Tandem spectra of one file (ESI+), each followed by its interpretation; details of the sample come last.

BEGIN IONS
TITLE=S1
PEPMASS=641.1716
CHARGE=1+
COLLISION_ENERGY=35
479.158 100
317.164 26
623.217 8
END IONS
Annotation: Tentative composition C28H33O17+. This scan alone may not settle the call. Retention 36.9 min.

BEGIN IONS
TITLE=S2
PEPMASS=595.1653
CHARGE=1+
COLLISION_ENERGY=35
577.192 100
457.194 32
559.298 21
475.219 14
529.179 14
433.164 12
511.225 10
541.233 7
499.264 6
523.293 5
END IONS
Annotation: Tentative composition C27H31O15+. This scan alone may not settle the call. Much of the strong signal is not assigned to this ion. Retention 36.9 min.

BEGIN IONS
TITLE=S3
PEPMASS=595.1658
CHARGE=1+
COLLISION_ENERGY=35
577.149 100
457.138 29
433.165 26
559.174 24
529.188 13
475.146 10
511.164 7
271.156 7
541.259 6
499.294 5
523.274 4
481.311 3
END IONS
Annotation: Tentative composition C27H31O15+. Retention 36.9 min.

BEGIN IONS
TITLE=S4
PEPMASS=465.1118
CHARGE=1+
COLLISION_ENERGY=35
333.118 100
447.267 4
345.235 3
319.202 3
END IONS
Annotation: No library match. Candidate ion formulas, none certain: C18H22N2NaO11+ 0.41; C20H21N2O11+ 0.12; C24H21N2O6S+ 0.09. Retention 36.9 min.

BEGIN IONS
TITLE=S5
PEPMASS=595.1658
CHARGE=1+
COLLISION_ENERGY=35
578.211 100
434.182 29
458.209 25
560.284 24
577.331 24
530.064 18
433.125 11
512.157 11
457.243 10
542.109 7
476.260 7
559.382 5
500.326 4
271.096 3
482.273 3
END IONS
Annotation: Tentative composition C27H31O15+. This scan alone may not settle the call. Much of the strong signal is not assigned to this ion. Retention 36.9 min.

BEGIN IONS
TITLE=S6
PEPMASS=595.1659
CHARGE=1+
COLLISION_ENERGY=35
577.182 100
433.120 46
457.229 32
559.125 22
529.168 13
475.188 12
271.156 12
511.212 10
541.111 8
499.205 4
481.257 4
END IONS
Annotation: Tentative composition C27H31O15+. Much of the strong signal is not assigned to this ion. Retention 37.0 min.

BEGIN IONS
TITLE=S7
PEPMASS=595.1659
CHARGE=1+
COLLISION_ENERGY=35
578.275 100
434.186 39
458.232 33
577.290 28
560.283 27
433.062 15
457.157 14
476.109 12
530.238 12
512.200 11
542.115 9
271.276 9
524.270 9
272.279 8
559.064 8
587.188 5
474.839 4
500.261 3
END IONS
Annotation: Tentative composition C27H31O15+. This scan alone may not settle the call. Much of the strong signal is not assigned to this ion. Retention 37.0 min.

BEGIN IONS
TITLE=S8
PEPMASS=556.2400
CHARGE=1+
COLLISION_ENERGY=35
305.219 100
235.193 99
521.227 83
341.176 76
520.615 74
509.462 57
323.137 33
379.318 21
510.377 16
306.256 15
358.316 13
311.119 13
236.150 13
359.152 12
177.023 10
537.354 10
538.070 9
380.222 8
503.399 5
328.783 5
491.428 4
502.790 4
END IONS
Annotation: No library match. Candidate ion formulas, none certain: C26H38NO12+ 0.21. Retention 37.3 min.

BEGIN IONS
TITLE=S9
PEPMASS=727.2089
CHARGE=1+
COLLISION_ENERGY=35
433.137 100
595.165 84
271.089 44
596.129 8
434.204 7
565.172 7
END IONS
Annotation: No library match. Candidate ion formulas, none certain: C24H43N2O21S+ 0.22. Retention 37.5 min.

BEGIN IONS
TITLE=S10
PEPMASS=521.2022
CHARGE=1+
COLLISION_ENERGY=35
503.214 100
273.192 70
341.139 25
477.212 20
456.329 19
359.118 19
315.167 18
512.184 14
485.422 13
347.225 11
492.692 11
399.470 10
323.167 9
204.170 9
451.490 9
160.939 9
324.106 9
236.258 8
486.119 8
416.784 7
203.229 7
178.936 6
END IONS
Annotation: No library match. No confident formula. Neutral losses: CO2 to 477.212, C6H12O6 to 341.139. Retention 37.7 min.

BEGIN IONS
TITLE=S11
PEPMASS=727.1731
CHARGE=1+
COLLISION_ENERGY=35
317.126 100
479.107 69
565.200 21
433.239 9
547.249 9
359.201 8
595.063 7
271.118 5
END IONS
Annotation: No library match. No confident formula. Retention 37.9 min.

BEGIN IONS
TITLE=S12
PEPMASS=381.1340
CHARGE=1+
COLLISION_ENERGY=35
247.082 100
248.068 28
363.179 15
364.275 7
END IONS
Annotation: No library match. No confident formula. Retention 37.9 min.

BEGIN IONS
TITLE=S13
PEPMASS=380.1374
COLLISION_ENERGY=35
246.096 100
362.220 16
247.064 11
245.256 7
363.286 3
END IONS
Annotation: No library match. Candidate ion formulas, none certain: C15H26NO8S+ 0.51. Under C15H26NO8S+: fragment formulas: 247.064 C10H15O5S+, 246.096 C10H16NO6+. Retention 38.0 min.

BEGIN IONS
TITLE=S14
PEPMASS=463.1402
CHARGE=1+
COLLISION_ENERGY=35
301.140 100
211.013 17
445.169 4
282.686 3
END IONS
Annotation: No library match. Candidate ion formulas, none certain: C14H27N2O15+ 0.30. Retention 38.4 min.

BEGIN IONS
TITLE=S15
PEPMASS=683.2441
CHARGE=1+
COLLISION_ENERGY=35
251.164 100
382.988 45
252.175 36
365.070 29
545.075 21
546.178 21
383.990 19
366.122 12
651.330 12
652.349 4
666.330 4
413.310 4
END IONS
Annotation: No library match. Candidate ion formulas, none certain: C26H45N4O13P2+ 0.38; C34H39N2O13+ 0.26. Retention 38.5 min.

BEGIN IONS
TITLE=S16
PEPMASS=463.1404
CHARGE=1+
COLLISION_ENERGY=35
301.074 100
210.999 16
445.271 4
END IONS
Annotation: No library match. Candidate ion formulas, none certain: C15H31N2O10S2+ 0.22. Retention 38.5 min.

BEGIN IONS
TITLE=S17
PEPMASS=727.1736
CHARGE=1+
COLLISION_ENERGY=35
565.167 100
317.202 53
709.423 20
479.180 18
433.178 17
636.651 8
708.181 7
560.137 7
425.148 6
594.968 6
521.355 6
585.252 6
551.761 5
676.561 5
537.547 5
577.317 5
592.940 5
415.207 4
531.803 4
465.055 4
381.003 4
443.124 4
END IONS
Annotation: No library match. Candidate ion formulas, none certain: C41H31N2O9S+ 0.14. Retention 38.9 min.

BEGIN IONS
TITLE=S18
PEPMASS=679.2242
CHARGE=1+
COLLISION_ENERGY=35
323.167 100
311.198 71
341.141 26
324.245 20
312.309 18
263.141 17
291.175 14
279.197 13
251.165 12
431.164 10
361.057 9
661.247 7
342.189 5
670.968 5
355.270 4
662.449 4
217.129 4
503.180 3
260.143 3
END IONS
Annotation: Tentative composition C30H40NaO16+. This scan alone may not settle the call. Retention 39.0 min.

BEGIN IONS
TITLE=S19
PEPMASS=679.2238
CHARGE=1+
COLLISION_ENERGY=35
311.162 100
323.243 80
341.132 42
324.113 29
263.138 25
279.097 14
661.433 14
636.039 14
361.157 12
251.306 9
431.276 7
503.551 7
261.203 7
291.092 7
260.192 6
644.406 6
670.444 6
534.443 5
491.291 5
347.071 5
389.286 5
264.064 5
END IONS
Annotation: Tentative composition C30H40NaO16+. This scan alone may not settle the call. Retention 39.0 min.
Assigned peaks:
- m/z 341.132 C27H17+
- m/z 311.162 C18H24NaO3+
- m/z 291.092 C8H19O11+

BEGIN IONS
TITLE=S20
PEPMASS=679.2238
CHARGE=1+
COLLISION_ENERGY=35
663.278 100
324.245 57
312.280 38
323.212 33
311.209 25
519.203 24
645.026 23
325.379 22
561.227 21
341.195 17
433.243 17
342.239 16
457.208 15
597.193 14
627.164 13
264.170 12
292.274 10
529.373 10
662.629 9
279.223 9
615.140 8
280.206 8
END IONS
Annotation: Tentative composition C30H40NaO16+. This scan alone may not settle the call. Retention 39.0 min.

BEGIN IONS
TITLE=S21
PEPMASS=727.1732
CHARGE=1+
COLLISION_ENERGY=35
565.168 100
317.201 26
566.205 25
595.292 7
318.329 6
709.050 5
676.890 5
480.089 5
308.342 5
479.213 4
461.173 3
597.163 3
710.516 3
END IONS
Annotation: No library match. Candidate ion formulas, none certain: C26H42NaO18P2+ 0.12. Retention 39.0 min.

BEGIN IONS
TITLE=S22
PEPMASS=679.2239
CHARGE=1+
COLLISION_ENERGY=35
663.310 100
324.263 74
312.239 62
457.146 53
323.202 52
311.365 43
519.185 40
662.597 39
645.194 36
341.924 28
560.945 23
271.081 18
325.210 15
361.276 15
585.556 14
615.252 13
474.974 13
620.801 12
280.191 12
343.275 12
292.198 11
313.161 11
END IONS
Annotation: Tentative composition C30H40NaO16+. This scan alone may not settle the call. Much of the strong signal is not assigned to this ion. Retention 39.1 min.

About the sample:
Listed for the study as a whole: Petroselinum crispum, blank sample
Acquired on: LTQ-FT (Thermo Fisher Scientific)
Sample metadata: tissue: root; treatment: cultivation shelf grown, 15N labeled; organism: Petroselinum crispum; cultivar: Paramount
Dataset: LC-MS analysis of parsley
